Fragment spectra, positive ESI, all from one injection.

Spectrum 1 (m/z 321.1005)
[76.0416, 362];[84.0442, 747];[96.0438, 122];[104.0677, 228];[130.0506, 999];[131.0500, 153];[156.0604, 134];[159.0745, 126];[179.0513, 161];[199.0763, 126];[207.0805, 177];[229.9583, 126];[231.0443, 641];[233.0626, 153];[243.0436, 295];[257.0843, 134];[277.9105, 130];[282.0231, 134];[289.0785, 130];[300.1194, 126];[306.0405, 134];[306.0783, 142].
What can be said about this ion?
Precursor loses CH2O2 + H2O to 257.0843. Fragments with one fitting formula: 130.0506 C5H8NO3+, 84.0442 C4H6NO+. Often a marker: 84.0442 (glutamate or glutamine fragment); isomers are possible. Formula: undetermined. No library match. Elutes at 3.2 min.

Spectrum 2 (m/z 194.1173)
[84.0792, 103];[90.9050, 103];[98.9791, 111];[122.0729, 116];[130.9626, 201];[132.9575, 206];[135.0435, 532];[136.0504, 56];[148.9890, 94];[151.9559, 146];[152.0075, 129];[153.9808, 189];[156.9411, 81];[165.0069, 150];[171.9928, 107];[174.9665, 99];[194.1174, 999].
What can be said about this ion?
Best ion formula, uncertain: C11H16NO2+. Elutes at 3.2 min.

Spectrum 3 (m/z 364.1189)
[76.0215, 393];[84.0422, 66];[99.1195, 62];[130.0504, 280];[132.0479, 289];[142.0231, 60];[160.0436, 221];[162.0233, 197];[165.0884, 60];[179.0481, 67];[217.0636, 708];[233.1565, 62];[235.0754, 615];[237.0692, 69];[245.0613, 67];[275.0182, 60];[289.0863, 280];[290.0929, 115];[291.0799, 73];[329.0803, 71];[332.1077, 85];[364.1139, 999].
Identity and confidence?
Precursor loses H2O + NH3 to 329.0803, C2H5NO2 to 289.0863, C5H7NO3 to 235.0754. Fragments with one fitting formula: 130.0504 C5H8NO3+. Formula: undetermined. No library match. Elutes at 3.2 min.

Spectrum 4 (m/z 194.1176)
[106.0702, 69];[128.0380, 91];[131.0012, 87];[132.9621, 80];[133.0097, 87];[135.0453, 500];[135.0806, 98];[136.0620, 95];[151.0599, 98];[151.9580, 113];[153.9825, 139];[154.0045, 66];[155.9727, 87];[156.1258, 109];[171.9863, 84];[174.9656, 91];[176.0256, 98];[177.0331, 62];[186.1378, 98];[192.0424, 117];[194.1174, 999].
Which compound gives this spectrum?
The ion is C11H16NO2+. A better scan would help confirm this. Elutes at 3.2 min.

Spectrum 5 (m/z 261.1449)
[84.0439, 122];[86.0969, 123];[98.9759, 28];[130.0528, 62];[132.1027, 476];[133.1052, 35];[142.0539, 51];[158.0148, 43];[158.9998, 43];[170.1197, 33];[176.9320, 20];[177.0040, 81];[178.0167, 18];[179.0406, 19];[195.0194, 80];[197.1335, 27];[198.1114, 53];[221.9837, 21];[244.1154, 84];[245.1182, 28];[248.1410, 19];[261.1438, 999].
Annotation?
Tentatively gamma-Glutamylleucine, CC(C)CC(NC(=O)CCC(N)C(=O)O)C(=O)O or a related isomer (C11H20N2O5, [M+H]+). Likely class: Carboxylic acids and derivatives. Confidence 0.56. Elutes at 3.2 min.
Peak formulas, by exact mass: 261.1438 = C11H21N2O5+ precursor; 132.1027 = C6H14NO2+; 130.0528 = C8H6N2+•; 86.0969 = C5H12N+; 84.0439 = C4H6NO+
Structure candidates for C11H20N2O5 [M+H]+, most likely first: 34% gamma-Glutamylleucine, CC(C)CC(NC(=O)CCC(N)C(=O)O)C(=O)O; 29% gamma-Glu-Ile, CCC(C)C(NC(=O)CCC(N)C(=O)O)C(=O)O; 7% 2-[[(4S)-4-amino-4-carboxybutanoyl]amino]hexanoic acid, CCCCC(NC(=O)CCC(N)C(=O)O)C(=O)O; 30% other

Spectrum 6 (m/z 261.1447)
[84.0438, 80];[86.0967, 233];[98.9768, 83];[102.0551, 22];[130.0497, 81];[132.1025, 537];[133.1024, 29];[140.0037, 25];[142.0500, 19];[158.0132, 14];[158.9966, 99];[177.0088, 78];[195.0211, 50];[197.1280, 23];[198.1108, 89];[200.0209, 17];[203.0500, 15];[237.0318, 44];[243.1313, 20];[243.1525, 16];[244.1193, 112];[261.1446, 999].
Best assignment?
C11H21N2O5+; most likely C11H20N2O5 as [M+H]+. No structure assigned. Likely class: Carboxylic acids and derivatives. Confidence 0.85. Elutes at 3.2 min.
Peak formulas, by exact mass: 261.1446 = C11H21N2O5+ precursor; 197.1280 = C10H17N2O2+ (loss of CH2O2 + H2O); 132.1025 = C6H14NO2+; 130.0497 = C5H8NO3+; 102.0551 = C4H8NO2+; 86.0967 = C5H12N+; 84.0438 = C4H6NO+
Structure candidates for C11H20N2O5 [M+H]+, most likely first: 34% gamma-Glutamylleucine, CC(C)CC(NC(=O)CCC(N)C(=O)O)C(=O)O; 25% gamma-Glu-Ile, CCC(C)C(NC(=O)CCC(N)C(=O)O)C(=O)O; 5% 2-[[(4S)-4-amino-4-carboxybutanoyl]amino]hexanoic acid, CCCCC(NC(=O)CCC(N)C(=O)O)C(=O)O; 36% other

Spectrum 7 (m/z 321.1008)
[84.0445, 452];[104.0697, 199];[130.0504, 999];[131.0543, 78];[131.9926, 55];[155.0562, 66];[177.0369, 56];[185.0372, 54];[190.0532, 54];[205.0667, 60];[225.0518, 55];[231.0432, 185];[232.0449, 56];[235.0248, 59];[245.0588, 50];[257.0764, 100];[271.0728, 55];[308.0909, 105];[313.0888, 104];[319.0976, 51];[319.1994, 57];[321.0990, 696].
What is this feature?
Fragments with one fitting formula: 130.0504 C5H8NO3+, 84.0445 C4H6NO+. Often a marker: 84.0445 (glutamate or glutamine fragment); isomers are possible. Formula: undetermined. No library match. Elutes at 3.2 min.

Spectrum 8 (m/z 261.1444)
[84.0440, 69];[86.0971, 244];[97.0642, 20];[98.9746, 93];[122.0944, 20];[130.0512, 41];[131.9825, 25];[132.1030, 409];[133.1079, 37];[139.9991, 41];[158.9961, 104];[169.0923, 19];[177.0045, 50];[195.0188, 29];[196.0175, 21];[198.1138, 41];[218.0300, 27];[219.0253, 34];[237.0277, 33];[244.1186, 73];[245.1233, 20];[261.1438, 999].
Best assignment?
The ion is C11H21N2O5+. Elutes at 3.3 min.

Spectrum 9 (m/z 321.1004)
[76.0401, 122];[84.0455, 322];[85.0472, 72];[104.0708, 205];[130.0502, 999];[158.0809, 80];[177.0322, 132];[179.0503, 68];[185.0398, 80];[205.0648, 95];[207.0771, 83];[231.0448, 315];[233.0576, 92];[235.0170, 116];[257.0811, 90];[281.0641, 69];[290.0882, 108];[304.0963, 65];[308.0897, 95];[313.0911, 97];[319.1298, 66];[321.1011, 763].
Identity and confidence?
Fragments with one fitting formula: 130.0502 C5H8NO3+, 104.0708 C4H10NO2+, 76.0401 C2H6NO2+. Formula: undetermined. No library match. Elutes at 3.3 min.

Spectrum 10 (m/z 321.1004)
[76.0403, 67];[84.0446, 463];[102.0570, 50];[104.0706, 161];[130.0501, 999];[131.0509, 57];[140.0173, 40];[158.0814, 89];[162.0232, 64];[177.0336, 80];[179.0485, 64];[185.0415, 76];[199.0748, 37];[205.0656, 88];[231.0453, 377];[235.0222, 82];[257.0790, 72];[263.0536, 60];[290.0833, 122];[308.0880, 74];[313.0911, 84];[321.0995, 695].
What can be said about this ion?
Fragments with one fitting formula: 130.0501 C5H8NO3+, 104.0706 C4H10NO2+, 84.0446 C4H6NO+. Often a marker: 84.0446 (glutamate or glutamine fragment); isomers are possible. Formula candidates: C14H17N4O3S+, score 0.17. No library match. Elutes at 3.3 min.

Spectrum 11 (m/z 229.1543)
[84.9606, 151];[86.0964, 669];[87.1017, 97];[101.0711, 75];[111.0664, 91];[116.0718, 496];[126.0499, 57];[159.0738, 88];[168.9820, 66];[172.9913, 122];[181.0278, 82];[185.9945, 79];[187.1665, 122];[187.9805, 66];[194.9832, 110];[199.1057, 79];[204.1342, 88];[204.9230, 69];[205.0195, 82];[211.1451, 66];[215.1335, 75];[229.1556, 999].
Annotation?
C11H21N2O3+; most likely C11H20N2O3 as [M+H]+. No structure assigned. Elutes at 3.3 min.

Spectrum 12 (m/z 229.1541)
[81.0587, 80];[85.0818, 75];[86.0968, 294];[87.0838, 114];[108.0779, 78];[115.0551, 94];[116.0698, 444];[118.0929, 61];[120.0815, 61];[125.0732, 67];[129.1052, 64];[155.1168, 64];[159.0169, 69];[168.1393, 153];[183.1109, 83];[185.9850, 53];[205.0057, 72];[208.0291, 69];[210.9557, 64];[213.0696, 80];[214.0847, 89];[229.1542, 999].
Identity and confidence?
Best ion formula, uncertain: C11H21N2O3+. A better scan would help confirm this. Elutes at 3.3 min.

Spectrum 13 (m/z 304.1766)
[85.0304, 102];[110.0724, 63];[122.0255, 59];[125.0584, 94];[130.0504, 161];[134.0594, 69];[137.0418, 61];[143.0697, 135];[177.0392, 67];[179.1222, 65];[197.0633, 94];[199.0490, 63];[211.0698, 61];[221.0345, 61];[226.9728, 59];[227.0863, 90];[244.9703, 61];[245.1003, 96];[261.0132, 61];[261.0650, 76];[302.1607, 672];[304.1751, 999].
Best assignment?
Best ion formula, uncertain: C14H26NO6+. A better scan would help confirm this. Elutes at 3.3 min.

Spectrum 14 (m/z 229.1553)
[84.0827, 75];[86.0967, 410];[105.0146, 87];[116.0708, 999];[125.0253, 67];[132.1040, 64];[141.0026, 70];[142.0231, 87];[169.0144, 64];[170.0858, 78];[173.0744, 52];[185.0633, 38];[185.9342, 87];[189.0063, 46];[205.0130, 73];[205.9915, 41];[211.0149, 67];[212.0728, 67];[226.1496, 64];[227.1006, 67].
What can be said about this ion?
C11H21N2O3+; most likely C11H20N2O3 as [M+H]+. No structure assigned. Likely class: Carboxylic acids and derivatives. A better scan would help confirm this. Confidence 0.80. Elutes at 3.4 min.
Peak formulas, by exact mass: 116.0708 = C5H10NO2+; 86.0967 = C5H12N+
Structure candidates for C11H20N2O3 [M+H]+, most likely first: 13% Leucylproline, CC(C)CC(N)C(=O)N1CCCC1C(=O)O; 11% H-Ile-Pro-OH, CCC(C)C(N)C(=O)N1CCCC1C(=O)O; 76% other

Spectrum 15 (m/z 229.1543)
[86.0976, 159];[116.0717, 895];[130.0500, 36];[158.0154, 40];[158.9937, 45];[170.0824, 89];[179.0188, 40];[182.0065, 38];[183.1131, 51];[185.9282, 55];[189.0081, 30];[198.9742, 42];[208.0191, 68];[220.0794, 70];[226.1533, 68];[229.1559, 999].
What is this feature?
The ion is C11H21N2O3+. A better scan would help confirm this. Elutes at 3.4 min.

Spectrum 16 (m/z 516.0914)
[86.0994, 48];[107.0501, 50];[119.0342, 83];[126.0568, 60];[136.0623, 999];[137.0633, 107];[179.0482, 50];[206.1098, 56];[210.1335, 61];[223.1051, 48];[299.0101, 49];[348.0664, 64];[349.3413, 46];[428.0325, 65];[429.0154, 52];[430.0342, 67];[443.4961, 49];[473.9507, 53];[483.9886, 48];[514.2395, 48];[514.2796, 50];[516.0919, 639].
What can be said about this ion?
Best ion formula, uncertain: C14H24N5O12P2+. Confidence 0.56. Elutes at 3.4 min.
Peak formulas, by exact mass: 516.0919 = C14H24N5O12P2+ precursor; 210.1335 = C8H20NO5+; 136.0623 = C5H6N5+; 119.0342 = C4H7O4+; 107.0501 = C7H7O+
Structure candidates for C14H23N5O12P2 [M+H]+, most likely first: 32% COC(CO)COP(=O)(O)OP(=O)(O)OCC1OC(n2cnc3c(N)ncnc32)C(O)C1O; 16% CC(O)C(O)COP(=O)(O)OP(=O)(O)OCC1OC(n2cnc3c(N)ncnc32)C(O)C1O; 52% other

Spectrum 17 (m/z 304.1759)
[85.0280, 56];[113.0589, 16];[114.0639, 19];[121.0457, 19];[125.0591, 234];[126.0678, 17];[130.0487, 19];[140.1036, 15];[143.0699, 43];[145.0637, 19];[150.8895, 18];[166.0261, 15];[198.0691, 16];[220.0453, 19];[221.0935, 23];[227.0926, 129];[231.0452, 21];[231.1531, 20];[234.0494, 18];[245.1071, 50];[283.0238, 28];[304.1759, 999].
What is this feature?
Best ion formula, uncertain: C14H26NO6+. Confidence 0.80. Elutes at 3.4 min.
Peak formulas, by exact mass: 304.1759 = C14H26NO6+ precursor; 227.0926 = C11H15O5+ (loss of C3H11NO); 143.0699 = C7H11O3+; 125.0591 = C7H9O2+; 113.0589 = C6H9O2+; 85.0280 = C4H5O2+

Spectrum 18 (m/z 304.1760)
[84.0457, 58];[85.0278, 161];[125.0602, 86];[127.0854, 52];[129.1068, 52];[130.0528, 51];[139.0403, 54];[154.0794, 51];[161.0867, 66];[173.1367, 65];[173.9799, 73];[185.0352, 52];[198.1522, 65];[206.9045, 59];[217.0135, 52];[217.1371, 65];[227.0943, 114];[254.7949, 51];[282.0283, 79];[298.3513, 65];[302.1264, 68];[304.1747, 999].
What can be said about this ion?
Best ion formula, uncertain: C14H26NO6+. A better scan would help confirm this. Elutes at 3.4 min.

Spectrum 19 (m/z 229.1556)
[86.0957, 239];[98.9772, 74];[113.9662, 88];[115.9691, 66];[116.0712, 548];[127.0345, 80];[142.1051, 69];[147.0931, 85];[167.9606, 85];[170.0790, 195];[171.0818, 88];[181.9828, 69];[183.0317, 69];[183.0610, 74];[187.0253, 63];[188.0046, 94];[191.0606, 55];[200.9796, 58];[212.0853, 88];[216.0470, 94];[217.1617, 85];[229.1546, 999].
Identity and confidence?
Best ion formula, uncertain: C11H21N2O3+. A better scan would help confirm this. Elutes at 3.4 min.

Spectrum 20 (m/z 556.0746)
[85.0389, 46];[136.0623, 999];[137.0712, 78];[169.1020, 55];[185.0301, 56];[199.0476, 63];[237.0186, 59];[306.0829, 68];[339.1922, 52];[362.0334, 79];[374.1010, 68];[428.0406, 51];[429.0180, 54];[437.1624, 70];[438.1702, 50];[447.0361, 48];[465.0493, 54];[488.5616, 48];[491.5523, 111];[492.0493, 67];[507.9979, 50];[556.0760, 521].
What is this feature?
Fragments with one fitting formula: 169.1020 C13H13+, 137.0712 C7H9N2O+. Formula: undetermined. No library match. Elutes at 3.4 min.

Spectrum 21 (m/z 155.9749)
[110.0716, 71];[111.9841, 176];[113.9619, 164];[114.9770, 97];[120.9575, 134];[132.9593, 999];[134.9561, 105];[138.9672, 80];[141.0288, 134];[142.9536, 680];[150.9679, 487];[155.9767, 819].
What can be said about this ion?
Likely inorganic or metal-containing ion. Confidence 0.80. Elutes at 3.5 min.

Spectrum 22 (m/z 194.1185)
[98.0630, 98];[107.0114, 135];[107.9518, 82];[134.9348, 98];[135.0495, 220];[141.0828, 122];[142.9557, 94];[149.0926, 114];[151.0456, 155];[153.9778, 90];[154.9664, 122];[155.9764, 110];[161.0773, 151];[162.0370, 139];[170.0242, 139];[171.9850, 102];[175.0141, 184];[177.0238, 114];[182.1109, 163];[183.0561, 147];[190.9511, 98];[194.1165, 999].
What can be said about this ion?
Best ion formula, uncertain: C11H16NO2+. A better scan would help confirm this. Some main peaks are unassigned, so the spectrum may be mixed. Elutes at 3.5 min.

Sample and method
Organism or sample type: Mus musculus
Mass spectrometer: Bruker impact HD (Q-TOF)
Study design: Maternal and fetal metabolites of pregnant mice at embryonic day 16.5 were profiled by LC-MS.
Sample metadata: time: embryonic day 16.5
Dataset: Maternal and fetal metabolites GF/SPF E16.5 (mouse)
Keywords: Fetomaternal, Germ-Free, Pregnancy, Microbiome
Repository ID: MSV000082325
